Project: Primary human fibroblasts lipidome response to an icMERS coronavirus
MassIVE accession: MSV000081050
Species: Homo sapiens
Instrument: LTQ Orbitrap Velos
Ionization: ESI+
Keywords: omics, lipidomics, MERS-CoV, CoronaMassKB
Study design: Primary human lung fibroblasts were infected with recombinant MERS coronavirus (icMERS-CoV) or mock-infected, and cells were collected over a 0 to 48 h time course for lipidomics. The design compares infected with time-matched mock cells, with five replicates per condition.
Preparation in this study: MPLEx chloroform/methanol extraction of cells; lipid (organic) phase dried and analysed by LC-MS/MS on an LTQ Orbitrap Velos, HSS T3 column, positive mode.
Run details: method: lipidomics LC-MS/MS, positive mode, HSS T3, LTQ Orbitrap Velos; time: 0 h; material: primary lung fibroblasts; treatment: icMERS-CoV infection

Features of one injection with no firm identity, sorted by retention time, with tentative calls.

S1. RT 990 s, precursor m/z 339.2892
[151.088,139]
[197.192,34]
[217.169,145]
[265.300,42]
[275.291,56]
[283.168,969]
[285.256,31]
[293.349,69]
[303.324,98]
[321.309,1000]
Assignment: Composition C21H39O3+; not identified further. This scan alone may not settle the call. Some main peaks are unassigned, so the spectrum may be mixed.

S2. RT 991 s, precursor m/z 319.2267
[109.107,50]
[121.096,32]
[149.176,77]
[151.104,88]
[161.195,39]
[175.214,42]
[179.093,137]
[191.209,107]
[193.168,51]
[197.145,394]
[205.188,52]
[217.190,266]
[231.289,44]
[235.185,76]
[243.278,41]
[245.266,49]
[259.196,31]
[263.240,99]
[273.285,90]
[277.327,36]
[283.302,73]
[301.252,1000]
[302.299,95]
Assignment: Ion formula probably C20H31O3+. Some main peaks are unassigned, so the spectrum may be mixed.

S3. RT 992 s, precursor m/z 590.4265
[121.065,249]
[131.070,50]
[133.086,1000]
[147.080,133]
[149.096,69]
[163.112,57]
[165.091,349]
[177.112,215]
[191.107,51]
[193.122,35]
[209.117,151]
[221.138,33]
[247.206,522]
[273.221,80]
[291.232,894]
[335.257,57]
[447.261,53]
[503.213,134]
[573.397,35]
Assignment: [M+NH4]+ of C31H56O9; a weak lead is CCCCCCCCCc1ccc(OCCOCCOCCOCCOCCOCCOCCOCCO)cc1 or something close to it.
Ranked candidates for C31H56O9 [M+NH4]+: 0.32 CCCCCCCCCc1ccc(OCCOCCOCCOCCOCCOCCOCCOCCO)cc1 | 0.06 CCCCCCC(C)(C)c1ccc(OCCOCCOCCOCCOCCOCCOCCOCCO)cc1 | 0.04 CCC(C)CCC(CC)c1ccc(OCCOCCOCCOCCOCCOCCOCCOCCO)cc1 | 0.04 CCCCC(CCCC)c1ccc(OCCOCCOCCOCCOCCOCCOCCOCCO)cc1 | 0.03 CCCCCC(C)(CC)c1ccc(OCCOCCOCCOCCOCCOCCOCCOCCO)cc1 | 0.51 something else

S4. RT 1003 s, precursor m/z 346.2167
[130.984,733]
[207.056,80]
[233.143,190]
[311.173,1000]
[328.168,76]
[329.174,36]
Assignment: Ion formula probably C24H28NO+. This scan alone may not settle the call. Some main peaks are unassigned, so the spectrum may be mixed.

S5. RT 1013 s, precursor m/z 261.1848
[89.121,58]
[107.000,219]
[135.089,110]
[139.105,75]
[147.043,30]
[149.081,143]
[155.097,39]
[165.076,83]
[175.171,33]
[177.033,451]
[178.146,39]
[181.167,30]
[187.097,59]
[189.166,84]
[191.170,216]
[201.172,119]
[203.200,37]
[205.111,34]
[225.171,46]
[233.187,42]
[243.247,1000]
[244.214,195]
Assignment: Composition C17H25O2+; not identified further. This scan alone may not settle the call. Some main peaks are unassigned, so the spectrum may be mixed.

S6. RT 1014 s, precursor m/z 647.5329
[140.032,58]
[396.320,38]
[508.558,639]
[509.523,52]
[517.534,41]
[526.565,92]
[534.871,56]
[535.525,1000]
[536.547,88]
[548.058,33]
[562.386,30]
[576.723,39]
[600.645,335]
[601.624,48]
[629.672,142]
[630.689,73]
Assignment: Likely inorganic or metal-containing ion.

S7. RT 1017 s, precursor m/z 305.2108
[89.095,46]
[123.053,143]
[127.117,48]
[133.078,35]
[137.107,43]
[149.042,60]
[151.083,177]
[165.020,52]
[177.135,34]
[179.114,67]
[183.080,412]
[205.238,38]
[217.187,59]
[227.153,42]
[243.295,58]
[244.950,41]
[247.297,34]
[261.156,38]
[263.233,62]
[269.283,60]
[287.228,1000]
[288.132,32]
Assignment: Composition C19H29O3+; not identified further. This scan alone may not settle the call. Some main peaks are unassigned, so the spectrum may be mixed.

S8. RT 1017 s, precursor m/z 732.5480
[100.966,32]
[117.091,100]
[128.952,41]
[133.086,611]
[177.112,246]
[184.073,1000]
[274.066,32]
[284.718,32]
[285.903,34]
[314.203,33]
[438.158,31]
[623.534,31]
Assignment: By mass alone: 133.086 C6H13O3+, 117.091 C6H13O2+.

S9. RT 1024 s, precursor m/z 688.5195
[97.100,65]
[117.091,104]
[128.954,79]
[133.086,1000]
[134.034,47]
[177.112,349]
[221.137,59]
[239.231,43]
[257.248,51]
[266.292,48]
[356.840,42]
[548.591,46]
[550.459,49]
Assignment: [M+NH4]+ of C34H70O12; a weak lead is CCCCCCCCCCCCOCCOCCOCCOCCOCCOCCOCCOCCOCCOCCOCCO or something close to it. Likely class: Organooxygen compounds.
Ranked candidates for C34H70O12 [M+NH4]+: 0.66 CCCCCCCCCCCCOCCOCCOCCOCCOCCOCCOCCOCCOCCOCCOCCO | 0.34 something else

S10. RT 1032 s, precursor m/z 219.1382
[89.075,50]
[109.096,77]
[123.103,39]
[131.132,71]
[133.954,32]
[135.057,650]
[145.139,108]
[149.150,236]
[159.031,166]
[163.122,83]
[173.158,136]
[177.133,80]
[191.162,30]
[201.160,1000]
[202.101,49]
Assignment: Composition C14H19O2+; not identified further. This scan alone may not settle the call. Some main peaks are unassigned, so the spectrum may be mixed.

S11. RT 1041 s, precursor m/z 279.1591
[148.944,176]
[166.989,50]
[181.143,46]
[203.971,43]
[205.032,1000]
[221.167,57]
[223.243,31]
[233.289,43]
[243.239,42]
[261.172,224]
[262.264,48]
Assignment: Composition C16H23O4+; not identified further. This scan alone may not settle the call. Some main peaks are unassigned, so the spectrum may be mixed.

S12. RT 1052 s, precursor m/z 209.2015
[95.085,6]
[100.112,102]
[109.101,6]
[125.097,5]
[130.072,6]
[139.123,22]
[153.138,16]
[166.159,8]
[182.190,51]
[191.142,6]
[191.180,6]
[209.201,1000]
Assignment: C13H25N2+; most likely C13H24N2 as [M+H]+. No structure assigned.

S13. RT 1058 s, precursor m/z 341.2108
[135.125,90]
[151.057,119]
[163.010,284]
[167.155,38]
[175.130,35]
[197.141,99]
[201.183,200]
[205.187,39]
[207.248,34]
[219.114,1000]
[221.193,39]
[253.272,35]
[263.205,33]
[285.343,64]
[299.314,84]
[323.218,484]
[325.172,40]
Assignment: Ion formula probably C22H29O3+. Some main peaks are unassigned, so the spectrum may be mixed.

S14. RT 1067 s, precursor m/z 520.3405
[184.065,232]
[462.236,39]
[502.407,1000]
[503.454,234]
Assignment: Composition C26H51NO7P+; not identified further. This scan alone may not settle the call. Some main peaks are unassigned, so the spectrum may be mixed.

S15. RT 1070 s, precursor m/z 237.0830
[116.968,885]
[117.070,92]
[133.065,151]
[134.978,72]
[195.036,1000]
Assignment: Probably not a sample metabolite as such: calcium adduct ion, CaC8H21O3S+.

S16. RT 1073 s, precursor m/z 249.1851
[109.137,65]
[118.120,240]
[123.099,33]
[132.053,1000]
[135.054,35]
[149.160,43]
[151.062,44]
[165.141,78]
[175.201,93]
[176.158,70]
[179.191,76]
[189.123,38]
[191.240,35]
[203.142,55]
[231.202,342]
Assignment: Composition C16H25O2+; not identified further. This scan alone may not settle the call. Some main peaks are unassigned, so the spectrum may be mixed.

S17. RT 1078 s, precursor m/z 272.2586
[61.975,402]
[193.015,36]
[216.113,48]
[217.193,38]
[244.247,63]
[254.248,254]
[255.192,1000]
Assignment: Composition C16H34NO2+; not identified further. This scan alone may not settle the call. Some main peaks are unassigned, so the spectrum may be mixed.

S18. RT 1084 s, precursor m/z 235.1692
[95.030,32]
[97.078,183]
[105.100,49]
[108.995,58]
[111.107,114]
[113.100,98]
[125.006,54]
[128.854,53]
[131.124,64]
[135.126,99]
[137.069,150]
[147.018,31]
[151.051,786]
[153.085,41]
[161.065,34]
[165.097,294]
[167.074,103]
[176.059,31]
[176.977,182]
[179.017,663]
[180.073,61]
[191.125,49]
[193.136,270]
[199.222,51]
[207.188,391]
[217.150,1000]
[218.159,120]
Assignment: Ion formula probably C15H23O2+. This scan alone may not settle the call. Some main peaks are unassigned, so the spectrum may be mixed.

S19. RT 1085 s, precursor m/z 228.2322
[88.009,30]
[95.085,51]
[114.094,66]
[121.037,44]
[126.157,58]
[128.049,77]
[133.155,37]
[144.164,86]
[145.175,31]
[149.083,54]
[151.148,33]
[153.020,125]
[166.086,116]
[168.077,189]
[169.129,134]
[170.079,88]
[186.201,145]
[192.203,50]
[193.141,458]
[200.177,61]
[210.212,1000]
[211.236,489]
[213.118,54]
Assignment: Ion formula probably C14H30NO+. This scan alone may not settle the call. Some main peaks are unassigned, so the spectrum may be mixed.
